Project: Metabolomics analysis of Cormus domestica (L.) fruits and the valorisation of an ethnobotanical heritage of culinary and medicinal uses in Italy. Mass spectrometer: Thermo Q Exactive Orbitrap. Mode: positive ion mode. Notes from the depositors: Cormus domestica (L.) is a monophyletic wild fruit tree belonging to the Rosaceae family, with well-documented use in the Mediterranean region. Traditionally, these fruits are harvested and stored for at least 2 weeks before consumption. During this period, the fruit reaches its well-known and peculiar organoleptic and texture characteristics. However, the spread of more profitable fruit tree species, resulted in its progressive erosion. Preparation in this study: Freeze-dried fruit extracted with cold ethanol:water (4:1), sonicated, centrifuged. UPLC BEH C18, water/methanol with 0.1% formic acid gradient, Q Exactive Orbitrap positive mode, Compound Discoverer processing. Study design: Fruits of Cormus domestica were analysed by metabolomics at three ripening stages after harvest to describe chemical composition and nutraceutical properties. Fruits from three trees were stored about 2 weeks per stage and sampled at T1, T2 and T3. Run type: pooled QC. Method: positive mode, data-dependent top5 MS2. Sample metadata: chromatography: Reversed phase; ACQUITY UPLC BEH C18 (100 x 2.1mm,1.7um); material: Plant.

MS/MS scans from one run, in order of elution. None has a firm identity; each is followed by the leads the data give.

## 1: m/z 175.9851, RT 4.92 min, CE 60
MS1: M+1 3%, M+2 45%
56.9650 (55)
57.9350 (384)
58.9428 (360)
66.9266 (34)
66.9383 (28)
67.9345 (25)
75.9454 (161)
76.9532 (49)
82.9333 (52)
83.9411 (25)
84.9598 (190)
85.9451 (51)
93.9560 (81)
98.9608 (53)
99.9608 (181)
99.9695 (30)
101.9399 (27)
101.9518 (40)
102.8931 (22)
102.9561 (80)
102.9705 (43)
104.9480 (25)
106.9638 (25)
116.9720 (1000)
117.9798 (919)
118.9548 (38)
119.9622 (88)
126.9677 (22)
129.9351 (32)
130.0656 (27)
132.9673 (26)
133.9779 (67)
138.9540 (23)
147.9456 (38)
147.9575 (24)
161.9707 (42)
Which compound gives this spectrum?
Likely inorganic or metal-containing ion.

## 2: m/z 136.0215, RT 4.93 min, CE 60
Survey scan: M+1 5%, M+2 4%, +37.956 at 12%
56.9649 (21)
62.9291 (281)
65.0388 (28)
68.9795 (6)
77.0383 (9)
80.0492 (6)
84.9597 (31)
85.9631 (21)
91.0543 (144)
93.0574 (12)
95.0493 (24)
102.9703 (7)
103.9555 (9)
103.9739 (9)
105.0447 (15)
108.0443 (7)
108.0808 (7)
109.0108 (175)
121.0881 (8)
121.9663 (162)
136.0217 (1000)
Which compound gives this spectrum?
Best ion formula, uncertain: C7H6NS+.

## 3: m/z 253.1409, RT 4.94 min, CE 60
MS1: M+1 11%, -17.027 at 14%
55.0542 (13) = C4H7+
67.0541 (33) = C5H7+
69.0334 (15) = C4H5O+
69.0698 (21) = C5H9+
79.0542 (31) = C6H7+
81.0698 (29) = C6H9+
83.0492 (9) = C5H7O+
91.0543 (23) = C7H7+
93.0697 (11) = C7H9+
95.0491 (23) = C6H7O+
95.0855 (29) = C7H11+
105.0698 (18) = C8H9+
109.1015 (12) = C8H13+
121.0636 (8)
123.0416 (48) = C5H8NaO2+
125.0212 (11) = C4H6NaO3+
130.9817 (16)
135.0805 (13) = C9H11O+
137.0587 (18)
137.0974 (12)
151.1119 (13) = C10H15O+
193.0833 (18) = C9H14NaO3+ (C3H8O lost)
195.0996 (120) = C9H16NaO3+ (C3H6O lost)
208.9848 (54)
253.1414 (1000) = C12H22NaO4+ precursor
Which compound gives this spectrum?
Best ion formula, uncertain: C12H22NaO4+. The call may need more than this one scan.

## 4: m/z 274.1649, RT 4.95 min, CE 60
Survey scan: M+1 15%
52.9210 (115)
60.0809 (1000) = C3H10N+
65.8952 (134)
67.0542 (326) = C5H7+
81.0701 (196) = C6H9+
86.0102 (142)
90.9764 (170)
94.0306 (174)
94.8799 (141)
99.0651 (161)
105.0698 (178) = C8H9+
106.8463 (148)
107.0859 (182) = C8H11+
111.0443 (362) = C6H7O2+
111.0808 (352) = C7H11O+
113.0600 (673) = C6H9O2+
123.1176 (197) = C9H15+
151.1120 (192) = C10H15O+
193.1228 (406) = C12H17O2+ (CH7NO3 lost)
211.1331 (296) = C12H19O3+ (CH5NO2 lost)
221.1193 (189)
239.1302 (262)
264.9787 (220)
Identity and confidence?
Best ion formula, uncertain: C13H24NO5+.

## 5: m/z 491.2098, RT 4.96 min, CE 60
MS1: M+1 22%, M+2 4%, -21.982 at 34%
75.0991 (6)
120.9473 (5)
140.1405 (7)
237.1586 (7)
252.3095 (8)
319.9835 (6)
329.1582 (23) = C14H26NaO7+
421.1320 (51) = C15H26NaO12+ (C5H10 lost)
491.2107 (1000) = C20H36NaO12+ precursor
Best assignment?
Best ion formula, uncertain: C20H36NaO12+. A better scan would help confirm this.

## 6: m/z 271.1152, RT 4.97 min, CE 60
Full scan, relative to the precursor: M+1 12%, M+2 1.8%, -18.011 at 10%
55.0545 (28)
56.9649 (30)
57.0334 (27)
57.0700 (24)
67.0543 (41) = C5H7+
68.9868 (22)
69.0701 (34)
79.0543 (53) = C6H7+
80.0233 (32)
81.0338 (35)
81.0701 (86) = C6H9+
83.0105 (142) = C2H4NaO2+
84.9599 (85)
85.0285 (42) = C4H5O2+
91.0544 (45) = C7H7+
95.0858 (50) = C7H11+
97.0282 (31)
107.0854 (43) = C8H11+
111.0442 (24)
119.0854 (31)
122.0310 (27)
123.0418 (413) = C5H8NaO2+
125.0211 (195) = C4H6NaO3+
137.0578 (189) = C6H10NaO2+
154.9816 (33)
197.0787 (1000) = C8H14NaO4+ (C3H6O2 lost)
242.9582 (28)
261.0632 (25)
271.1161 (493) = C11H20NaO6+ precursor
Annotation?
Best ion formula, uncertain: C11H20NaO6+.

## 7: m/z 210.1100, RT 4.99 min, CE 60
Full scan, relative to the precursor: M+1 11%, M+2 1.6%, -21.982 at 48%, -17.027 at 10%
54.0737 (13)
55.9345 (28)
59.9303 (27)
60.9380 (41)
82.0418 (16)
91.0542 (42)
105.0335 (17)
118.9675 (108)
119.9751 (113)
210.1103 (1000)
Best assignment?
The ion is C9H17NNaO3+. Another ion of the same compound would help confirm this.

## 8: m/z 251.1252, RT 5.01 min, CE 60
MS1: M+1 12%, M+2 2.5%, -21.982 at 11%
52.9205 (40)
53.0388 (63) = C4H5+
59.0493 (214) = C3H7O+
63.0566 (43)
69.0335 (88) = C4H5O+
79.0544 (172) = C6H7+
81.0337 (76) = C5H5O+
81.0700 (80) = C6H9+
85.0283 (271) = C4H5O2+
89.0387 (722) = C7H5+
91.0543 (101) = C7H7+
93.0701 (59) = C7H9+
95.0494 (135) = C6H7O+
97.0079 (56)
99.0443 (126) = C5H7O2+
101.0088 (53)
103.0391 (99) = C4H7O3+
105.0445 (83)
107.0492 (92) = C7H7O+
109.0286 (129) = C6H5O2+
117.0337 (364) = C8H5O+
119.0196 (86)
121.0083 (60)
127.0392 (163) = C6H7O3+
131.0343 (68) = C5H7O4+
133.0077 (71)
135.0443 (490) = C8H7O2+
145.0285 (251)
149.0021 (62)
163.0393 (717)
193.0838 (865) = C9H14NaO3+ (C3H6O lost)
206.9818 (122)
233.1170 (89)
251.1257 (1000) = C12H20NaO4+ precursor
Annotation?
Best ion formula, uncertain: C12H20NaO4+. A better scan would help confirm this.

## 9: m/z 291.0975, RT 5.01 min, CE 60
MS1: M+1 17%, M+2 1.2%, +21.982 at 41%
91.0542 (59) = C7H7+
103.0543 (63) = C8H7+
115.0543 (307) = C9H7+
117.0573 (150) = C8H7N+•
118.0652 (213) = C8H8N+
130.0653 (1000) = C9H8N+
132.0809 (458) = C9H10N+
140.0496 (49) = C10H6N+
142.0652 (176) = C10H8N+
143.0731 (69)
144.0808 (57) = C10H10N+
146.0602 (137) = C9H8NO+
154.0653 (22)
156.0810 (28)
157.0762 (83) = C10H9N2+
158.0840 (46)
159.0918 (536) = C10H11N2+
160.0759 (66) = C10H10NO+
167.0605 (68) = C11H7N2+
169.0758 (22)
170.0601 (217) = C11H8NO+
183.0916 (33)
184.0759 (89) = C12H10NO+
185.0711 (311) = C11H9N2O+
187.0869 (27)
188.0707 (190) = C11H10NO2+
200.0708 (50) = C12H10NO2+ (C2H5NO3 lost)
201.1023 (78) = C12H13N2O+ (C2H2O4 lost)
227.0816 (276) = C13H11N2O2+ (CH2O2 + H2O lost)
245.0923 (207) = C13H13N2O3+ (CH2O2 lost)
Which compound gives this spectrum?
Tentatively Malonyltryptophan, O=C(O)CC(=O)NC(Cc1c[nH]c2ccccc12)C(=O)O (C14H14N2O5, [M+H]+).
Candidates for C14H14N2O5 [M+H]+, with the chance of each: Malonyltryptophan, O=C(O)CC(=O)NC(Cc1c[nH]c2ccccc12)C(=O)O (0.66) | other (0.34)

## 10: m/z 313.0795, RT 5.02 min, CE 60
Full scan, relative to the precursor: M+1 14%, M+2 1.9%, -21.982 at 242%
55.0543 (43) = C4H7+
73.9891 (40)
80.0232 (56)
81.0700 (80) = C6H9+
91.0545 (83) = C7H7+
93.0699 (52) = C7H9+
95.0468 (73) = C4H8NaO+
95.0857 (55) = C7H11+
96.0059 (74) = C2H3NNaO2+
123.0419 (221) = C5H8NaO2+
127.0006 (163) = C3H4NaO4+
133.1373 (45)
137.0578 (54) = C6H10NaO2+
138.0658 (79)
163.0738 (54)
181.0731 (395) = C10H10N2Na+
181.0845 (581)
183.0635 (191)
198.1660 (48)
210.0513 (65)
223.0946 (73)
227.0790 (308) = C11H12N2NaO2+ (C3H2O3 lost)
269.0903 (1000) = C13H14N2NaO3+ (CO2 lost)
313.0818 (226) = C14H14N2NaO5+ precursor
What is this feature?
Tentatively Malonyltryptophan, O=C(O)CC(=O)NC(Cc1c[nH]c2ccccc12)C(=O)O (C14H14N2O5, [M+Na]+). Likely class: Carboxylic acids and derivatives.
Candidates for C14H14N2O5 [M+Na]+, with the chance of each: Malonyltryptophan, O=C(O)CC(=O)NC(Cc1c[nH]c2ccccc12)C(=O)O (0.60) | other (0.40)

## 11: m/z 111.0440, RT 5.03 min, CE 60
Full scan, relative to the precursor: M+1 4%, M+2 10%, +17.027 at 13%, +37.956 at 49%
53.0023 (40) = C3HO+ (C3H6O lost)
53.0387 (37)
55.0181 (78) = C3H3O+ (C3H4O lost)
55.0545 (445) = C4H7+ (C2O2 lost)
65.0387 (70) = C5H5+ (CH2O2 lost)
67.0541 (45) = C5H7+ (CO2 lost)
68.0258 (114)
68.0494 (23)
69.0335 (84) = C4H5O+ (C2H2O lost)
69.0700 (1000)
70.0289 (22)
78.9940 (24)
81.0335 (42) = C5H5O+ (CH2O lost)
83.0492 (260) = C5H7O+ (CO lost)
83.0853 (57)
91.0544 (36)
93.0448 (28)
93.0699 (59)
94.0289 (41)
95.0128 (224) = C5H3O2+ (CH4 lost)
96.0207 (164) = C5H4O2+•
97.0078 (88)
111.0442 (993) = C6H7O2+ precursor
Identity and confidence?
The ion is C6H7O2+.

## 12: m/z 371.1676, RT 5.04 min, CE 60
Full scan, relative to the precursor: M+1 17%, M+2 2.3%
91.0576 (6)
209.1151 (9) = C10H18NaO3+
371.1684 (1000) = C16H28NaO8+ precursor
Annotation?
Best ion formula, uncertain: C16H28NaO8+.

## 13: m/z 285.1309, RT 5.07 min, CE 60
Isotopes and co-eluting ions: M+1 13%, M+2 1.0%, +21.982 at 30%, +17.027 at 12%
55.0545 (47) = C4H7+
56.9649 (47)
57.0700 (61) = C4H9+
59.9304 (38)
67.0542 (118) = C5H7+
69.0335 (55) = C4H5O+
71.0492 (56) = C4H7O+
79.0544 (77) = C6H7+
81.0699 (105) = C6H9+
83.0104 (51) = C2H4NaO2+
84.9596 (43)
85.0284 (61) = C4H5O2+
91.0546 (76) = C7H7+
93.0700 (58) = C7H9+
95.0857 (84) = C7H11+
98.9760 (49)
102.9698 (41)
105.0702 (63) = C8H9+
107.0853 (49) = C8H11+
109.0656 (56) = C7H9O+
109.1014 (42) = C8H13+
111.0577 (47)
121.0648 (65) = C8H9O+
123.0417 (1000) = C5H8NaO2+
125.0214 (107) = C4H6NaO3+
128.9064 (44)
137.0577 (152) = C6H10NaO2+
139.0755 (47) = C8H11O2+
197.0786 (928) = C8H14NaO4+ (C4H8O2 lost)
208.9844 (139)
211.0947 (271) = C9H16NaO4+ (C3H6O2 lost)
252.9725 (69)
285.1319 (302) = C12H22NaO6+ precursor
Best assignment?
Ion C12H22NaO6+, likely [M+Na]+ of C12H22O6; structure open.

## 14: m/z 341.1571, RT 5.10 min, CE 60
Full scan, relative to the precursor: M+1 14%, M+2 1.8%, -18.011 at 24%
65.9697 (16)
68.9817 (18)
69.0699 (18)
79.0543 (24) = C6H7+
93.9406 (18)
97.0649 (150) = C6H9O+
123.0415 (37) = C5H8NaO2+
139.0368 (41) = C5H8NaO3+
181.0840 (87) = C8H14NaO3+
183.0631 (92) = C7H12NaO4+
197.0788 (470) = C8H14NaO4+
209.0790 (170) = C9H14NaO4+
235.1294 (108)
253.1415 (417) = C12H22NaO4+ (C3H4O3 lost)
263.9200 (21)
267.1196 (23) = C12H20NaO5+ (C3H6O2 lost)
295.1534 (29)
305.1371 (47)
323.1465 (102) = C15H24NaO6+ (H2O lost)
341.1576 (1000) = C15H26NaO7+ precursor
What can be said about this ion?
Best ion formula, uncertain: C15H26NaO7+.

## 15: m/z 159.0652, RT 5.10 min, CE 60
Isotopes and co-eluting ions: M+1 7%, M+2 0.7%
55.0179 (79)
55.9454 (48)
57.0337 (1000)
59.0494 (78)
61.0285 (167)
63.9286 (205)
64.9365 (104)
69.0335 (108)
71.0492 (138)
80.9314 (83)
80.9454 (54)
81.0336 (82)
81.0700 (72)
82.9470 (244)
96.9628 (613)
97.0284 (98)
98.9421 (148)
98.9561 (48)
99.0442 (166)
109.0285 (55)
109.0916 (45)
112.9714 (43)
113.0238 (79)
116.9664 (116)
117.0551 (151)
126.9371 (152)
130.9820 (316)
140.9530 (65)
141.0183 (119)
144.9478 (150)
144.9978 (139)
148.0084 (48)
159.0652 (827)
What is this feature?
Best ion formula, uncertain: C7H11O4+. Possibly formed in the source.

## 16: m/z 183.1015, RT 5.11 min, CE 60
55.0181 (50) = C3H3O+
55.0544 (81) = C4H7+
56.9424 (64)
57.0337 (165) = C3H5O+
61.0285 (177) = C2H5O2+
64.9273 (21)
67.0542 (92) = C5H7+
69.0336 (1000) = C4H5O+
71.0492 (77) = C4H7O+
72.9372 (50)
73.0285 (60) = C3H5O2+
79.0544 (26)
81.0336 (98) = C5H5O+
81.0700 (32)
83.0492 (315) = C5H7O+
85.0285 (245) = C4H5O2+ (C6H10O lost)
87.0442 (75) = C4H7O2+ (C6H8O lost)
90.9478 (37)
91.0391 (31)
91.0541 (26)
93.0702 (22)
95.0493 (33)
95.0856 (143) = C7H11+ (C3H4O3 lost)
99.0442 (114) = C5H7O2+ (C5H8O lost)
103.0391 (49) = C4H7O3+ (C6H8 lost)
104.9634 (38)
109.1013 (25)
111.0442 (165) = C6H7O2+ (C4H8O lost)
113.9642 (21)
119.0854 (39)
122.9741 (24)
123.0805 (373) = C8H11O+ (C2H4O2 lost)
123.9647 (40)
129.0547 (151) = C6H9O3+ (C4H6 lost)
137.0963 (55) = C9H13O+ (CH2O2 lost)
147.0658 (38)
Best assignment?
Ion C10H15O3+, likely [M+H]+ of C10H14O3; structure open. The spectrum may be mixed.
